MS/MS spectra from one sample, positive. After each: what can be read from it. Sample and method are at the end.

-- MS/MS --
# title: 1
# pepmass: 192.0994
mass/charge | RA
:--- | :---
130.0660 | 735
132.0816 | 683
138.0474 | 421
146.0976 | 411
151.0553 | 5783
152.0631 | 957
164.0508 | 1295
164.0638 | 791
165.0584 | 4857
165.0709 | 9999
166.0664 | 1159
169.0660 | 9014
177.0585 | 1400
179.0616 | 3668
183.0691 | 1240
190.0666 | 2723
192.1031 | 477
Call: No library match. No confident formula. Energy setting: 60.

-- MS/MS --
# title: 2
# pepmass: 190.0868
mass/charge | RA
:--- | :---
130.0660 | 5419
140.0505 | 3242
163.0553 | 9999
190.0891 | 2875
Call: Ion formula probably C11H12NO2+. This scan alone may not settle the call. Energy setting: 60.

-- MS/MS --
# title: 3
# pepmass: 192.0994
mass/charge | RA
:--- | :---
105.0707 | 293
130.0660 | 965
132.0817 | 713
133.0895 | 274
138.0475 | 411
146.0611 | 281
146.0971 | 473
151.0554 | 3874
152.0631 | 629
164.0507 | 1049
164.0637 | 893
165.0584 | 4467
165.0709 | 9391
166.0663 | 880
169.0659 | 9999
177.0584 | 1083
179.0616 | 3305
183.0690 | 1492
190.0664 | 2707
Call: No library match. No confident formula. Energy setting: 60.

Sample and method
Instrument: Thermo Orbitrap Exploris 480
Material: feces
Extract: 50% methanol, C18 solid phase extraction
Clinical group: healthy control
Sample metadata: condition: Control; chromatography: Reversed phase; CORTECS UPLC T3 (50 x 2.1mm, 1.6um); sample source: Fecal sample
Study: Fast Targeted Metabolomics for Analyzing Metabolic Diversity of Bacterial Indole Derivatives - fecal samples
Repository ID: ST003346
